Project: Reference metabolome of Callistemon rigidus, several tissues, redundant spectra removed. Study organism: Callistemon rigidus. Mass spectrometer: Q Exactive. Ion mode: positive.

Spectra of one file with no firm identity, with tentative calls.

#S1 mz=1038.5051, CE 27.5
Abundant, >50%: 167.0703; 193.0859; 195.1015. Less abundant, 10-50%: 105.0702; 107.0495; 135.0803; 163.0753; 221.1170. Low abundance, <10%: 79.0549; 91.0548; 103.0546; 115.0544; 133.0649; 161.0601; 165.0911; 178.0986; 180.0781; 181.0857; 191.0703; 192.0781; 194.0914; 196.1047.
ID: Small ions: 135.0803 C9H11O+, 107.0495 C7H7O+, 105.0702 C8H9+, 103.0546 C8H7+.

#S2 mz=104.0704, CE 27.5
Abundant, >50%: 60.0816 [C3H10N+ (loss of CO2)]; 62.9299. Low abundance, <10%: 53.0393; 58.0660 [C3H8N+ (loss of CH2O2)]; 59.0735; 66.0226; 79.0549; 87.0444 [C4H7O2+ (loss of NH3)]; 95.0499.
ID: Ion C4H10NO2+, likely [M+H]+ of C4H9NO2; structure open.
Chance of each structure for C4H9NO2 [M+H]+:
23% N-Ethylglycine, CCNCC(=O)O
11% 2-aminobutyric acid, CCC(N)C(=O)O
6% Dimethylglycine, CN(C)CC(=O)O
4% Methyl L-alaninate, COC(=O)C(C)N
56% something else

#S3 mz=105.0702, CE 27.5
Abundant, >50%: 53.0395 [C4H5+ (loss of C4H4)]; 95.0497. Less abundant, 10-50%: 51.0238 [C4H3+ (loss of C4H6)]; 77.0393 [C6H5+ (loss of C2H4)]; 79.0549 [C6H7+ (loss of C2H2)]; 103.0547; 105.0702 [C8H9+ (precursor)]. Low abundance, <10%: 50.0159; 54.0429; 55.0187; 81.0342; 96.0530.
ID: Ion formula C8H9+; adduct and structure open.

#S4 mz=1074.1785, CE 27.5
Abundant, >50%: 163.0390 [C9H7O3+]; 277.0334; 585.0862. Less abundant, 10-50%: 123.0443 [C7H7O2+]; 139.0387 [C7H7O3+]; 151.0393 [C8H7O3+]; 189.0548 [C11H9O3+]; 205.0504 [C11H9O4+]; 231.0287 [C12H7O5+]; 259.0238 [C13H7O6+]; 289.0342 [C14H9O7+]; 303.0135; 313.0349 [C16H9O7+]; 315.0140; 331.0089; 341.0289 [C17H9O8+]; 345.0237 [C16H9O9+]; 437.0499 [C22H13O10+]; 465.0466 [C23H13O11+]; 531.0528; 567.0745; 603.0941 [C34H19O11+].
ID: Best ion formula, uncertain: C49H40NO27+. Likely class: Tannins.

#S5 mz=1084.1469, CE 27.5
Abundant, >50%: 259.0236 [C13H7O6+]; 277.0339 [C13H9O7+]. Less abundant, 10-50%: 203.0336 [C11H7O4+]; 231.0286 [C12H7O5+]; 275.0188 [C13H7O7+]; 276.0258 [C13H8O7+•]; 303.0133; 439.0302 [C21H11O11+]; 493.0387; 505.0396 [C25H13O12+]; 507.0622 [C18H19O17+]; 519.0570 [C26H15O12+]; 523.0508; 529.0394; 535.0508; 545.0324; 547.0530; 559.0502; 561.0238; 573.0264; 601.0604; 631.0717 [C31H19O15+].
ID: [M+NH4]+ of C46H34O30; a weak lead is O=C1OCC2OC(=O)c3cc(O)c(O)c(O)c3-c3c(O)c(O)c(O)c4c3C(=O)OC(C2OC(=O)c2cc(O)c(O)c(O)c2-c2c1cc(O)c(O)c2O)C1OC(=O)c2c-4c(O)c(O)c(O)c2C1C1(O)OCC(O)C(O)C1O or something close to it.

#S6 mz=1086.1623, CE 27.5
Abundant, >50%: 153.0182 [C7H5O4+]; 277.0340 [C13H9O7+]. Less abundant, 10-50%: 231.0287 [C12H7O5+]; 259.0239 [C13H7O6+]; 303.0130; 313.0343 [C16H9O7+]; 315.0137; 328.9929; 339.0135; 353.0289; 365.0284; 367.0450 [C19H11O8+]; 377.0290; 395.0405 [C20H11O9+]; 407.0394 [C21H11O9+]; 411.0343 [C20H11O10+]; 423.0339 [C21H11O10+]; 435.0384; 465.0460 [C23H13O11+]; 489.0450 [C25H13O11+]; 507.0558 [C25H15O12+]; 525.0625.
ID: Ion C46H40NO30+, likely [M+NH4]+ of C46H36O30; structure open.

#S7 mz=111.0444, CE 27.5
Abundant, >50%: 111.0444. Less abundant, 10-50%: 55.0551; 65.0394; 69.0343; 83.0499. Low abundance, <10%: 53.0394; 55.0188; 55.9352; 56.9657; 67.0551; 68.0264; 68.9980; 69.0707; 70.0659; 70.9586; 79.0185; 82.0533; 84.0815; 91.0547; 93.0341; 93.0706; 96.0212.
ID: Neutral losses: H2O to 93.0341, CO to 83.0499, C2H2O to 69.0343, CH2O2 to 65.0394. Small ions: 93.0341 C6H5O+.

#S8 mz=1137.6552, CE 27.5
Abundant, >50%: 84.0814 [C5H10N+]; 86.0970 [C5H12N+]; 98.0605 [C5H8NO+]. Less abundant, 10-50%: 97.0765 [C5H9N2+]; 112.0760 [C6H10NO+]; 115.0868 [C5H11N2O+]; 116.0708 [C5H10NO2+]; 120.0810 [C8H10N+]; 155.0814 [C7H11N2O2+]; 180.1018 [C10H14NO2+]; 210.1601 [C11H20N3O+]; 228.1705 [C11H22N3O2+]; 268.1655 [C13H22N3O3+]; 350.2068; 359.1960 [C20H27N2O4+]; 367.2338; 654.3486; 1024.5709 [C51H78N9O13+]; 1137.6554 [C57H89N10O14+ (precursor)]. Low abundance, <10%: 162.0762 [C6H12NO4+]; 211.1441 [C11H19N2O2+]; 377.2066 [C20H29N2O5+].
ID: [M+H]+ of C57H88N10O14; a weak lead is CCC(C)C1NC(=O)C(CCC(N)=O)N(C)C(=O)C(C(C)C)N(C)C(=O)CNC(=O)C2CCCN2C(=O)C(Cc2ccccc2)NC(=O)C(C(C)CC)OC(=O)C(CCC(=O)O)N(C)C(=O)C(C(C)C)NC(=O)C2CCCCN2C1=O or something close to it.
Chance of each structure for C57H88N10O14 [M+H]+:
62% CCC(C)C1NC(=O)C(CCC(N)=O)N(C)C(=O)C(C(C)C)N(C)C(=O)CNC(=O)C2CCCN2C(=O)C(Cc2ccccc2)NC(=O)C(C(C)CC)OC(=O)C(CCC(=O)O)N(C)C(=O)C(C(C)C)NC(=O)C2CCCCN2C1=O
38% something else
